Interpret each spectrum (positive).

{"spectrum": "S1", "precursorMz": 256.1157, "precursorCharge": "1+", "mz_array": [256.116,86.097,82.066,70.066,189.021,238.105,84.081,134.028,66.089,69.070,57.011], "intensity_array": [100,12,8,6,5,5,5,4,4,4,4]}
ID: [M+Na]+ of C10H19NO5; best candidate, uncertain: Methyl pantothenate, COC(=O)CCNC(=O)C(O)C(C)(C)CO. Class: Carboxylic acids and derivatives. Another ion of the same compound would help confirm this. tR 1.5 min.
Peak assignments: 69.070: C5H9+ | 70.066: C4H8N+ | 82.066: C5H8N+ | 84.081: C5H10N+ | 86.097: C5H12N+ | 238.105: C10H17NNaO4+ (H2O lost) | 256.116: precursor

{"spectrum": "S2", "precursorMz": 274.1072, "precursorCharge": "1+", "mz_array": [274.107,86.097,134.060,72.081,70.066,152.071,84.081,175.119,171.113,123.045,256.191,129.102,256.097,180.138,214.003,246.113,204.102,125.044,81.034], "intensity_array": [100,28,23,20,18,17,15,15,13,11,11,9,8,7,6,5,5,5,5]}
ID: Tentative composition C15H16NO4+. tR 1.1 min.
Possible structures for C15H15NO4 [M+H]+ (probability): Zelandopam, Oc1ccc(C2CNCc3c2ccc(O)c3O)cc1O, p=0.13 | none of these, p=0.87
Peak assignments: 70.066: C4H8N+ | 72.081: C4H10N+ | 81.034: C5H5O+ | 84.081: C5H10N+ | 123.045: C7H7O2+ | 134.060: C8H8NO+ | 152.071: C8H10NO2+ | 204.102: C12H14NO2+ (C3H2O2 lost) | 246.113: C14H16NO3+ (CO lost) | 256.097: C15H14NO3+ (H2O lost) | 274.107: precursor

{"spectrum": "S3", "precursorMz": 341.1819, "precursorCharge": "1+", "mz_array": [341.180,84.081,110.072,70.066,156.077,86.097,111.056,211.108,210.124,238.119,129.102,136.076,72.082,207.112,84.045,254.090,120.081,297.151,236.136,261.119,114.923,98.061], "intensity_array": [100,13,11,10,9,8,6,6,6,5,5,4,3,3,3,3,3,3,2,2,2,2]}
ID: Fragments with one fitting formula: 136.076 C8H10NO+, 120.081 C8H10N+, 111.056 C5H7N2O+, 98.061 C5H8NO+, 86.097 C5H12N+, 84.081 C5H10N+, 84.045 C4H6NO+, 72.082 C4H10N+, 70.066 C4H8N+. Possible markers: 136.076 (tyrosine immonium), 120.081 (phenylalanine immonium), 86.097 (leucine or isoleucine immonium). Ranked ion formulas (unconfirmed): C15H25N4O5+, score 0.30. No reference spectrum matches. tR 0.6 min.

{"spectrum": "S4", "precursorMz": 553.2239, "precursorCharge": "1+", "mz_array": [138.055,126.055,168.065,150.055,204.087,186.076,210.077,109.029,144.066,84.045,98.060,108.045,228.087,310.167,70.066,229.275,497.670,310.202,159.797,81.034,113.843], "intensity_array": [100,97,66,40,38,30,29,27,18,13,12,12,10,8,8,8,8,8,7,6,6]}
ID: C22H37N2O14+; most likely C22H36N2O14 as [M+H]+. No structure assigned. Class: Organooxygen compounds. tR 0.7 min.
Possible structures for C22H36N2O14 [M+H]+ (probability): COC(=O)C(C)OC1C(NC(C)=O)C(O)OC(COC(C)=O)C1OC1OC(CO)C(O)C(O)C1NC(C)=O (in silico), p=0.15 | none of these, p=0.85
Peak assignments: 70.066: C4H8N+ | 81.034: C5H5O+ | 84.045: C4H6NO+ | 98.060: C5H8NO+ | 108.045: C6H6NO+ | 109.029: C6H5O2+ | 126.055: C6H8NO2+ | 138.055: C7H8NO2+ | 144.066: C6H10NO3+ | 150.055: C8H8NO2+ | 168.065: C8H10NO3+ | 186.076: C8H12NO4+ | 204.087: C8H14NO5+ | 210.077: C10H12NO4+ | 228.087: C10H14NO5+ | 310.202: C17H28NO4+

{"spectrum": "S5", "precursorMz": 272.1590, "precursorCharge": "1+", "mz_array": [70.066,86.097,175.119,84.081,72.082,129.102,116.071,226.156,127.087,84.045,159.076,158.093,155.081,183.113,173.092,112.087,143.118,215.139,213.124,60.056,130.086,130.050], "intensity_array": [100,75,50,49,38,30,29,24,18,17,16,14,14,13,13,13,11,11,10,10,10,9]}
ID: Fragments with one fitting formula: 173.092 C7H13N2O3+, 159.076 C6H11N2O3+, 158.093 C6H12N3O2+, 143.118 C7H15N2O+, 130.086 C6H12NO2+, 130.050 C5H8NO3+, 116.071 C5H10NO2+, 86.097 C5H12N+, 84.081 C5H10N+, 84.045 C4H6NO+, 72.082 C4H10N+, 70.066 C4H8N+. Possible markers: 86.097 (leucine or isoleucine immonium), 84.081 (lysine or pipecolate immonium), 84.045 (glutamate or glutamine fragment). Formula: undetermined. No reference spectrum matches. tR 0.5 min.

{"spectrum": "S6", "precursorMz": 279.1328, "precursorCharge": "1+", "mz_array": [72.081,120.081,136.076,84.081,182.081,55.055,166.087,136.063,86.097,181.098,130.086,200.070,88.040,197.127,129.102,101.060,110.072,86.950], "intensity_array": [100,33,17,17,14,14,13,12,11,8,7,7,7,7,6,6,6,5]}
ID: Fragments with one fitting formula: 130.086 C6H12NO2+, 120.081 C8H10N+, 101.060 C5H9O2+, 88.040 C3H6NO2+, 86.097 C5H12N+, 84.081 C5H10N+, 72.081 C4H10N+, 55.055 C4H7+. Possible markers: 120.081 (phenylalanine immonium), 84.081 (lysine or pipecolate immonium). Ranked ion formulas (unconfirmed): C14H19N2O4+, score 0.43. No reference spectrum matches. tR 1.0 min.

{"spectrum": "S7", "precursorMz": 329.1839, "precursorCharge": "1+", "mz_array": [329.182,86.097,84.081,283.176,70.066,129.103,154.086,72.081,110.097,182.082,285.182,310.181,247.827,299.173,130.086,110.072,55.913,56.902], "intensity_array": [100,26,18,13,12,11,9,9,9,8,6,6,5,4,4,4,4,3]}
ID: Neutral losses: CH2O to 299.173. Fragments with one fitting formula: 129.103 C6H13N2O+, 110.097 C7H12N+, 86.097 C5H12N+, 84.081 C5H10N+, 72.081 C4H10N+, 70.066 C4H8N+. Possible markers: 86.097 (leucine or isoleucine immonium), 84.081 (lysine or pipecolate immonium), 70.066 (proline immonium). Formula: undetermined. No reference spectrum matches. tR 1.1 min.

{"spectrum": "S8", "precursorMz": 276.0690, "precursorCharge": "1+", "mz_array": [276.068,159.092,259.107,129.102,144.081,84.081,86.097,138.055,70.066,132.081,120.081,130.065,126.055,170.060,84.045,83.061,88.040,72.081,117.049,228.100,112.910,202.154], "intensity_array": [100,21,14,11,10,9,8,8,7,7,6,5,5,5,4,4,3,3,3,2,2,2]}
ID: Fragments with one fitting formula: 144.081 C10H10N+, 132.081 C9H10N+, 130.065 C9H8N+, 120.081 C8H10N+, 88.040 C3H6NO2+, 84.045 C4H6NO+, 83.061 C4H7N2+, 72.081 C4H10N+, 70.066 C4H8N+. Possible markers: 130.065 (indole methylene), 120.081 (phenylalanine immonium), 84.045 (glutamate or glutamine fragment). Formula: undetermined. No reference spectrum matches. tR 0.9 min.

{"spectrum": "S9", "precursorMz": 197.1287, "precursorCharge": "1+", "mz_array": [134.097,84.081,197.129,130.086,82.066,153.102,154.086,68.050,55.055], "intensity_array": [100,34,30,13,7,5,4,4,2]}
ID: [M+H]+ of C10H16N2O2, probably alpha-Amino-1H-pyrrole-1-hexanoic acid, NC(CCCCn1cccc1)C(=O)O. Class: Carboxylic acids and derivatives. tR 1.2 min.
Possible structures for C10H16N2O2 [M+H]+ (probability): alpha-Amino-1H-pyrrole-1-hexanoic acid, NC(CCCCn1cccc1)C(=O)O, p=0.70 | none of these, p=0.30
Peak assignments: 82.066: C5H8N+ (piece *Cn1cccc1) | 84.081: C5H10N+ | 130.086: C6H12NO2+ (piece *CCCCC(N)C(=O)O) | 134.097: C9H12N+ (CH5NO2 lost) | 153.102: C8H13N2O+ (C2H4O lost) | 197.129: precursor

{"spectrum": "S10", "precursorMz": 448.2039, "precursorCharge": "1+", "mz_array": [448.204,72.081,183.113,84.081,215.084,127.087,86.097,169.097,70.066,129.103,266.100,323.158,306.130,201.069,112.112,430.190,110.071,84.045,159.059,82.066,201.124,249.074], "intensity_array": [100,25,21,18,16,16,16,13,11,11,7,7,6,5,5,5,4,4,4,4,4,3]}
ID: Fragments with one fitting formula: 129.103 C6H13N2O+, 112.112 C7H14N+, 110.071 C5H8N3+, 86.097 C5H12N+, 84.081 C5H10N+, 84.045 C4H6NO+, 82.066 C5H8N+, 72.081 C4H10N+, 70.066 C4H8N+. Possible markers: 110.071 (histidine immonium), 86.097 (leucine or isoleucine immonium), 84.081 (lysine or pipecolate immonium). Ranked ion formulas (unconfirmed): C23H28F2N3O4+, score 0.17; C26H30N3O2S+, score 0.12. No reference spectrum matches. tR 0.5 min.

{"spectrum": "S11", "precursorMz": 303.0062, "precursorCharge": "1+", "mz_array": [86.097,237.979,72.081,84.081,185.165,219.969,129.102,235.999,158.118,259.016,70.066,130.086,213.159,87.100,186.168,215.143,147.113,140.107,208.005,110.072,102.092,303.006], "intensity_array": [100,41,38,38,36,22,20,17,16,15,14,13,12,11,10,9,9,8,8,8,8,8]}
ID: Neutral losses: CO2 to 259.016. Fragments with one fitting formula: 102.092 C5H12NO+, 86.097 C5H12N+, 84.081 C5H10N+, 72.081 C4H10N+, 70.066 C4H8N+. Possible markers: 86.097 (leucine or isoleucine immonium), 84.081 (lysine or pipecolate immonium). Formula: undetermined. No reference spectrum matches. tR 0.6 min.

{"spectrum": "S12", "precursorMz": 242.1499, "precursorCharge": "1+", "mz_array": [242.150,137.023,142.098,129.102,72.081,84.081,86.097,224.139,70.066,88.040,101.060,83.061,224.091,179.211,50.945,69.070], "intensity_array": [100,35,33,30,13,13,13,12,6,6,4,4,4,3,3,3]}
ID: Tentative composition C11H20N3O3+. tR 0.9 min.
Peak assignments: 69.070: C5H9+ | 70.066: C4H8N+ | 72.081: C4H10N+ | 83.061: C4H7N2+ | 84.081: C5H10N+ | 86.097: C5H12N+ | 88.040: C3H6NO2+ | 101.060: C5H9O2+ | 129.102: C6H13N2O+ | 142.098: C6H12N3O+ | 224.139: C11H18N3O2+ (H2O lost) | 242.150: precursor

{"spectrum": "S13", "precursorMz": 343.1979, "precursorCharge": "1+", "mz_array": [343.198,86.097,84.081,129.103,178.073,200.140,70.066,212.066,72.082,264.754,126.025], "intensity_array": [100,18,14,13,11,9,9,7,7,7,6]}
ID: Tentative composition C15H27N4O5+. The call may need more than this one scan. tR 1.5 min.
Peak assignments: 70.066: C4H8N+ | 72.082: C4H10N+ | 84.081: C5H10N+ | 86.097: C5H12N+ | 129.103: C6H13N2O+ | 200.140: C9H18N3O2+ | 212.066: C8H10N3O4+ | 343.198: precursor

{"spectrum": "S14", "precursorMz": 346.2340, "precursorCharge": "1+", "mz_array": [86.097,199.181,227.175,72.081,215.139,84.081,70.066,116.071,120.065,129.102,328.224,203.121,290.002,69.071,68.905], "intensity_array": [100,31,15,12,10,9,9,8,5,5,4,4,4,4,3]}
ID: Tentatively Leu-Leu-Thr, CC(C)CC(N)C(=O)NC(CC(C)C)C(=O)NC(C(=O)O)C(C)O or a related isomer (C16H31N3O5, [M+H]+). Class: Polypeptides. tR 1.4 min.
Peak assignments: 70.066: C4H8N+ | 72.081: C4H10N+ | 84.081: C5H10N+ | 86.097: C5H12N+ | 116.071: C5H10NO2+ | 120.065: C4H10NO3+ | 129.102: C6H13N2O+ | 199.181: C11H23N2O+ | 215.139: C10H19N2O3+ | 227.175: C12H23N2O2+ | 328.224: C16H30N3O4+ (H2O lost)

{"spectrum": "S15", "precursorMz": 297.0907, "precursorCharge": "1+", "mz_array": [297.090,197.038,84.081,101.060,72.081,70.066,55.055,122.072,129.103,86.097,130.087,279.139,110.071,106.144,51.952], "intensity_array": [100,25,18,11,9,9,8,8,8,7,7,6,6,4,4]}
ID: Fragments with one fitting formula: 130.087 C6H12NO2+, 129.103 C6H13N2O+, 101.060 C5H9O2+, 86.097 C5H12N+, 84.081 C5H10N+, 72.081 C4H10N+, 70.066 C4H8N+, 55.055 C4H7+. Possible markers: 86.097 (leucine or isoleucine immonium), 84.081 (lysine or pipecolate immonium), 70.066 (proline immonium). Ranked ion formulas (unconfirmed): C13H17N2O4S+, score 0.48. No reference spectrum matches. tR 0.8 min.

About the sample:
Organism: Homo sapiens
Acquired on: Q Exactive
Study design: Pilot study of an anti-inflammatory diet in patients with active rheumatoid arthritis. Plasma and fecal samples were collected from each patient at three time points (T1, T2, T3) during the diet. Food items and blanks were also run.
Material: feces
Time: visit T3
Extract: methanol-water (1:1)
Clinical group: rheumatoid arthritis
Method: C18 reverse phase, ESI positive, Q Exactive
Treatment: anti-inflammatory diet
Data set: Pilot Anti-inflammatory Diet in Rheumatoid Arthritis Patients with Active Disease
Keywords: rheumatoid arthritis, diet
